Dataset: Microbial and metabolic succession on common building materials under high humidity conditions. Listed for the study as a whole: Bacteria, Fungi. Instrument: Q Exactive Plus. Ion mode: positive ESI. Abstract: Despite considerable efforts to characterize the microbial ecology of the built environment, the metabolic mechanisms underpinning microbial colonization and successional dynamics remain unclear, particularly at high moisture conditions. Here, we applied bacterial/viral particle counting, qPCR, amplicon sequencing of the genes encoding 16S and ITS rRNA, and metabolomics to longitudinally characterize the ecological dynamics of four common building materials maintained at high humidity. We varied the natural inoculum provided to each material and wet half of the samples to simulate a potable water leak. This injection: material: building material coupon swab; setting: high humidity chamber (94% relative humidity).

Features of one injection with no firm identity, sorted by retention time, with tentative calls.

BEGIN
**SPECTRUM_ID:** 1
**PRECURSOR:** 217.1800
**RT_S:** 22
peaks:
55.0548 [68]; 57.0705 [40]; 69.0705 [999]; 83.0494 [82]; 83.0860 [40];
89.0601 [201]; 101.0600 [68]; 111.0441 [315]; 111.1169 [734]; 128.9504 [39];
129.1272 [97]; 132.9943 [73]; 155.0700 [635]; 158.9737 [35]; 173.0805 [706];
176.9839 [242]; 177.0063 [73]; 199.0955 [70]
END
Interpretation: C12H25O3+; most likely C12H24O3 as [M+H]+. No structure assigned.
Possible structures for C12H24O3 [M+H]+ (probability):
  CC(C)C(=O)OCC(C)(C)C(O)C(C)C, p=0.19
  (1-hydroxy-2,2,4-trimethylpentan-3-yl) 2-methylpropanoate, CC(C)C(=O)OC(C(C)C)C(C)(C)CO, p=0.05
  3-hydroxy-2,4,4-trimethylpentyl 2-methylpropanoate, CC(C)C(=O)OCC(C)C(O)C(C)(C)C, p=0.03
  none of these, p=0.73
Peak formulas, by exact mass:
  55.0548 C4H7+
  57.0705 C4H9+
  69.0705 C5H9+
  83.0494 C5H7O+
  83.0860 C6H11+
  101.0600 C5H9O2+
  111.1169 C8H15+
  129.1272 C8H17O+

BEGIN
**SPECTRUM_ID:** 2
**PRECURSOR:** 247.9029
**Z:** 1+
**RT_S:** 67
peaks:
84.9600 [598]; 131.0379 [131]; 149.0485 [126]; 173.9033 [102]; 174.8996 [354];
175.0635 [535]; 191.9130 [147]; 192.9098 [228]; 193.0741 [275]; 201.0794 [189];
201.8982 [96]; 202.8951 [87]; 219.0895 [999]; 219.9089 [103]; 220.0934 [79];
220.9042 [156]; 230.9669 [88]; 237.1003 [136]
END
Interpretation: Mass differences fit CO to 219.9089, C2H2O3 to 173.9033.

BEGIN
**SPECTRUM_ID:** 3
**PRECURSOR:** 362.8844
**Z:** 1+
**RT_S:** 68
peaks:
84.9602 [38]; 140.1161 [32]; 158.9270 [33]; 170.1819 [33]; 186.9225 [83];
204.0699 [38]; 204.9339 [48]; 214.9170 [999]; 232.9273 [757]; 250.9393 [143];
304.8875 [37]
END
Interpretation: Likely inorganic or metal-containing ion.

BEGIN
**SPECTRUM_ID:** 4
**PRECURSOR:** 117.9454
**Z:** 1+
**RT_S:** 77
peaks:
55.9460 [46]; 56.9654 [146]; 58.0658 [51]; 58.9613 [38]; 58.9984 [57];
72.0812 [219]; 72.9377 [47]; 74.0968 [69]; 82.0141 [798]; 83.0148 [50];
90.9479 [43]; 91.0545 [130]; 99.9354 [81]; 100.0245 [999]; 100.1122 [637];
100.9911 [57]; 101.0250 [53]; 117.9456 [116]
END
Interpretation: Unknown.

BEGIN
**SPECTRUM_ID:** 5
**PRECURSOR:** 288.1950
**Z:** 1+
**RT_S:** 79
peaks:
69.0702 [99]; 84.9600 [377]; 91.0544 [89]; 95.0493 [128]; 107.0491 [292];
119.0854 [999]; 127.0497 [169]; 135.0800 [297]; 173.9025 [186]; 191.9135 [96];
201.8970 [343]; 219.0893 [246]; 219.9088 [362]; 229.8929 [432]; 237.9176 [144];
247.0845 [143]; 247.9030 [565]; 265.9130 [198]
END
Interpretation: C18H26NO2+; most likely C18H22O2 as [M+NH4]+. No structure assigned. Much of the strong signal is not assigned to this ion.

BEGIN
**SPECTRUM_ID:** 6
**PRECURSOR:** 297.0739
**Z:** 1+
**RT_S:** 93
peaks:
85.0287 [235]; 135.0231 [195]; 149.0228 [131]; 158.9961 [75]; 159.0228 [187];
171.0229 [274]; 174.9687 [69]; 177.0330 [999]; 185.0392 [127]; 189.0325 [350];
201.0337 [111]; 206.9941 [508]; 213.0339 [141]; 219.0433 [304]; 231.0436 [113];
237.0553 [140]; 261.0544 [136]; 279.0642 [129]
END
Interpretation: Likely metal adduct ion.

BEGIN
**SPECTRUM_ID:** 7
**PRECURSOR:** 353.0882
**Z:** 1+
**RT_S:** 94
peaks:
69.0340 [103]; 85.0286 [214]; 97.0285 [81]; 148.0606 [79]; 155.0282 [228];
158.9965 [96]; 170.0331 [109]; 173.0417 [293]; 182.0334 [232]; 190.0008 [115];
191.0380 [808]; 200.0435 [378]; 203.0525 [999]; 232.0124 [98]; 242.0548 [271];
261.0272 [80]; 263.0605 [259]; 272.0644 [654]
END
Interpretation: Fragments with one fitting formula: 97.0285 C5H5O2+, 85.0286 C4H5O2+, 69.0340 C4H5O+.

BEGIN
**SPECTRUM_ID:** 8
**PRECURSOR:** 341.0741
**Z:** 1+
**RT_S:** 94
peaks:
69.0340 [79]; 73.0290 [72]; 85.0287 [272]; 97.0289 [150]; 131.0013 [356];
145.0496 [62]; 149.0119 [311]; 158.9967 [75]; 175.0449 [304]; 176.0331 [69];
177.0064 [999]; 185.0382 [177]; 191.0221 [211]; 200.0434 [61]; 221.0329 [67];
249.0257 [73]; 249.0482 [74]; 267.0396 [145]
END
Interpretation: Fragments with one fitting formula: 97.0289 C5H5O2+, 85.0287 C4H5O2+, 73.0290 C3H5O2+, 69.0340 C4H5O+.

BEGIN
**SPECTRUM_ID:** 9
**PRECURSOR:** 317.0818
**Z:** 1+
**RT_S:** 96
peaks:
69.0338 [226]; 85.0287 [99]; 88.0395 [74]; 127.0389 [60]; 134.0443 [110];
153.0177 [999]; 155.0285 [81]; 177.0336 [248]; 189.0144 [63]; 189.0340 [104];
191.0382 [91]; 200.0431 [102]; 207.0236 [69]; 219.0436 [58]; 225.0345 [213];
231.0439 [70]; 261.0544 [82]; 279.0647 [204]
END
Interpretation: Fragments with one fitting formula: 127.0389 C6H7O3+, 88.0395 C3H6NO2+, 85.0287 C4H5O2+, 69.0338 C4H5O+.

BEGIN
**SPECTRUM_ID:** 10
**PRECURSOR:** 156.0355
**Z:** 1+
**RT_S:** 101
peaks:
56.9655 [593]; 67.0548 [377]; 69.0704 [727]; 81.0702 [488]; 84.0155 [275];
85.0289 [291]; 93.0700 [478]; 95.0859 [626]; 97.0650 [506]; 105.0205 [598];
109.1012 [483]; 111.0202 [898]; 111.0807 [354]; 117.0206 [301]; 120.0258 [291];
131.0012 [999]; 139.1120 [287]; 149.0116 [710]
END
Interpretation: Fragments with one fitting formula: 93.0700 C7H9+, 81.0702 C6H9+.

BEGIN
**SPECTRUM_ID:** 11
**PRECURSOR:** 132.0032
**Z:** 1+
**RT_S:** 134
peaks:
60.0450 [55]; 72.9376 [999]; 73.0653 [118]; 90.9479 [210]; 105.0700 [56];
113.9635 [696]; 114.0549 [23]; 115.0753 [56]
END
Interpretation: No annotation.

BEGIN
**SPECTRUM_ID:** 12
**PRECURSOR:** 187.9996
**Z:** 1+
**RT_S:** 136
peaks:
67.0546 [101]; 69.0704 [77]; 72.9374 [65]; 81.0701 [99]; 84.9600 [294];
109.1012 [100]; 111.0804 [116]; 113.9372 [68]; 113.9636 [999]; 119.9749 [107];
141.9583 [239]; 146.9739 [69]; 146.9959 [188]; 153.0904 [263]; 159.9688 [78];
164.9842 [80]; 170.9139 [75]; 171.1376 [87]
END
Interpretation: Likely inorganic or metal-containing ion.

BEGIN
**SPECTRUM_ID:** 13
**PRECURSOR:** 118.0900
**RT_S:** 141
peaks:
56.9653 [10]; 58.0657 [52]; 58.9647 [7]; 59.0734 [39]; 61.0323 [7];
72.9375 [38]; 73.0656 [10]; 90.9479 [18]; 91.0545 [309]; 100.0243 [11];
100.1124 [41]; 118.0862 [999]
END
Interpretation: Not annotated.

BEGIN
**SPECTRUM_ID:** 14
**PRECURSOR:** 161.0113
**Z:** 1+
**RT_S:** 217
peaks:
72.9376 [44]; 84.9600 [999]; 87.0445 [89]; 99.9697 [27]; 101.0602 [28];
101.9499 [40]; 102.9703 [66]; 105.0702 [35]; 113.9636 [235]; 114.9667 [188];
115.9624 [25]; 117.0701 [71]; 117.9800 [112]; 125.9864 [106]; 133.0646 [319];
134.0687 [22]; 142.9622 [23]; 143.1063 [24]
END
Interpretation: Likely inorganic or metal-containing ion.

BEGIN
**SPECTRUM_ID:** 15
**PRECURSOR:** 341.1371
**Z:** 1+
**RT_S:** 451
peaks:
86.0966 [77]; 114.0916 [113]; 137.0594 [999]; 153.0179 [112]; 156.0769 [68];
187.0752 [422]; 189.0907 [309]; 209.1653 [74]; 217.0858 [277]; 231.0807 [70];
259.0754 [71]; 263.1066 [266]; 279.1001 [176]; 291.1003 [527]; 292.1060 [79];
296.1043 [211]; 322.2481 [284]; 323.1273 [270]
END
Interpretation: [M+H-H2O]+ of C20H22O6; best candidate, uncertain: pinoresinol, COc1cc(C2OCC3C(c4ccc(O)c(OC)c4)OCC23)ccc1O.
Possible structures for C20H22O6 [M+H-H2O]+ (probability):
  pinoresinol, COc1cc(C2OCC3C(c4ccc(O)c(OC)c4)OCC23)ccc1O, p=0.68
  COc1cc(C2c3cc(O)c(OC)cc3CC3C(O)OCC23)ccc1O, p=0.08
  COc1cc(C2c3cc(O)c(OC)cc3C(O)C3COCC23)ccc1O, p=0.07
  none of these, p=0.17
Peak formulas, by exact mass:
  137.0594 C8H9O2+
  153.0179 C7H5O4+
  187.0752 C12H11O2+
  189.0907 C12H13O2+
  217.0858 C13H13O3+
  231.0807 C17H11O+
  259.0754 C18H11O2+
  263.1066 C18H15O2+
  279.1001 C18H15O3+
  291.1003 C19H15O3+
  296.1043 C18H16O4+•
  323.1273 C20H19O4+

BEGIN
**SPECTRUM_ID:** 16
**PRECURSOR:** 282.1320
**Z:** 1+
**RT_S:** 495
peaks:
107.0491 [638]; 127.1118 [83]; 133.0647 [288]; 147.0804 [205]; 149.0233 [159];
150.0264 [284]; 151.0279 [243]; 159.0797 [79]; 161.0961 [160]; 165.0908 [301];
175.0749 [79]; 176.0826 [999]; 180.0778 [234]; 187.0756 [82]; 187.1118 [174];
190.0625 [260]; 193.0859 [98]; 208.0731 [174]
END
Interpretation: Candidate ion formulas, none certain: C14H20NO5+ (score 0.80, explains 89%). Under C14H20NO5+: assigned ions: 193.0859 C11H13O3+, 187.1118 C13H15O+, 187.0756 C12H11O2+, 175.0749 C11H11O2+, 165.0908 C10H13O2+, 161.0961 C11H13O+, 159.0797 C11H11O+, 149.0233 C8H5O3+, 147.0804 C10H11O+, 133.0647 C9H9O+, 127.1118 C8H15O+, 107.0491 C7H7O+.

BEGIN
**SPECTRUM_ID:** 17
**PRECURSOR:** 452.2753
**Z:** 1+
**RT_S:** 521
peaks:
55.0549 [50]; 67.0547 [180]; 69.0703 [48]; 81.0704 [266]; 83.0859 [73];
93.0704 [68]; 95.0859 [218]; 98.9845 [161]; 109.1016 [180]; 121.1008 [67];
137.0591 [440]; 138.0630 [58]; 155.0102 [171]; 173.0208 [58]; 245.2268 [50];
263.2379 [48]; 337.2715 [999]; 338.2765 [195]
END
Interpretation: Composition C21H43NO7P+; not identified further.
Peak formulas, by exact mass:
  55.0549 C4H7+
  67.0547 C5H7+
  69.0703 C5H9+
  81.0704 C6H9+
  83.0859 C6H11+
  93.0704 C7H9+
  95.0859 C7H11+
  98.9845 H4O4P+
  109.1016 C8H13+
  121.1008 C9H13+
  137.0591 C8H9O2+
  155.0102 C3H8O5P+
  173.0208 C3H10O6P+
  245.2268 C18H29+
  263.2379 C18H31O+

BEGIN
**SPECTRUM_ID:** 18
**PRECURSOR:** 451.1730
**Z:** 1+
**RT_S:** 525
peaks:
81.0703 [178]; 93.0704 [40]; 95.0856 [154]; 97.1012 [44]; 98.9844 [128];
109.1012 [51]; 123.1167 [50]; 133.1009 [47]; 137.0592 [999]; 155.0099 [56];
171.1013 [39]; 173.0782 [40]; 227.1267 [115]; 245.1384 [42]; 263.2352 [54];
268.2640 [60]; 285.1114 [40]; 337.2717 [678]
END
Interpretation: C26H27O7+; most likely C26H26O7 as [M+H]+. No structure assigned. A better scan would help confirm this.
Possible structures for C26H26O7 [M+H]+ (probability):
  COc1cc(C2Oc3cc(OCCO)c4c(c3CC2O)CCc2cc(O)ccc2-4)ccc1O, p=0.40
  none of these, p=0.60
Peak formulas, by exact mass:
  81.0703 C6H9+
  95.0856 C7H11+
  97.1012 C7H13+
  109.1012 C8H13+
  123.1167 C9H15+
  133.1009 C10H13+
  137.0592 C8H9O2+
  227.1267 C12H19O4+
  285.1114 C17H17O4+

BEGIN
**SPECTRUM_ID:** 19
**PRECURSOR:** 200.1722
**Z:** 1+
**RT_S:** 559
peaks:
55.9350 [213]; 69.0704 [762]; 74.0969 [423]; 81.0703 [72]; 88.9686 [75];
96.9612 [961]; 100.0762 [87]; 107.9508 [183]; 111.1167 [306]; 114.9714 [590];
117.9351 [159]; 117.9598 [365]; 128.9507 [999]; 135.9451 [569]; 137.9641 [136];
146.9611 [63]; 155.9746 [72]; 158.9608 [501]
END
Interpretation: Ion formula probably C12H23O2+. What was isolated is the M+1 isotope of that ion.

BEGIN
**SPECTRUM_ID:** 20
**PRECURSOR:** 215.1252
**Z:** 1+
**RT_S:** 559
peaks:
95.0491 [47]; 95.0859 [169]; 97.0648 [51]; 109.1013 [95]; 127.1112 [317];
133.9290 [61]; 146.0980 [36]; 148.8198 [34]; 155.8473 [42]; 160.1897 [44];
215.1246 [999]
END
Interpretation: Unknown.

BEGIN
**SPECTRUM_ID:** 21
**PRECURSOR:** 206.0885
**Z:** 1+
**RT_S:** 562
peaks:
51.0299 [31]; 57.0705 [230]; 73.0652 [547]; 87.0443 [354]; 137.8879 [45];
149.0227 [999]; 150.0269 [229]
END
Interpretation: [M+H-H2O]+ of C12H14O4; best candidate, uncertain: Monobutyl phthalate, CCCCOC(=O)c1ccccc1C(=O)O. What was isolated is the M+1 isotope of that ion.

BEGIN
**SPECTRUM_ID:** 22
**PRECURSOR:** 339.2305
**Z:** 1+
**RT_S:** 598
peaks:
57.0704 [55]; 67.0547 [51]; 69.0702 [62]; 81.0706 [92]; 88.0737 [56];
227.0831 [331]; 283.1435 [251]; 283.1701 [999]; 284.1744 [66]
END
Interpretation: Ion formula probably C23H31O2+.
Peak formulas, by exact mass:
  57.0704 C4H9+
  67.0547 C5H7+
  69.0702 C5H9+
  81.0706 C6H9+
  283.1701 C19H23O2+

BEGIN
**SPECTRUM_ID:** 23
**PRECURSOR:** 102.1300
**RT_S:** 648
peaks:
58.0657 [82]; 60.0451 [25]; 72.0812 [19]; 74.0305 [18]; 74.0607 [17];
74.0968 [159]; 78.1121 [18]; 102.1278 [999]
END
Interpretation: C6H16N+; most likely C6H15N as [M+H]+. No structure assigned. Likely class: Organonitrogen compounds.
Possible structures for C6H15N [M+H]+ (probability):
  Triethylamine, CCN(CC)CC, p=0.22
  hexylamine, CCCCCCN, p=0.22
  methanidyl(pentan-2-yl)azanium, [CH2-][NH2+]C(C)CCC, p=0.06
  N,N-dimethylbutylamine, CCCCN(C)C, p=0.03
  none of these, p=0.47
Peak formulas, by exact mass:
  58.0657 C3H8N+
  72.0812 C4H10N+
  74.0968 C4H12N+
  102.1278 C6H16N+ precursor

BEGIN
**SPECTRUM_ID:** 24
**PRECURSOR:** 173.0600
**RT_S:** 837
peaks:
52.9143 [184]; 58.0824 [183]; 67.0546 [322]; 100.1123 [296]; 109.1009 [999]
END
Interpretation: Fragments with one fitting formula: 67.0546 C5H7+.

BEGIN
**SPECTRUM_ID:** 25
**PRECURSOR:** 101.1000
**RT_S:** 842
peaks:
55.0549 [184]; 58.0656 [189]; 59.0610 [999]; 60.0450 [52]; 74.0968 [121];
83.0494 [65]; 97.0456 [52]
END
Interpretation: No annotation.
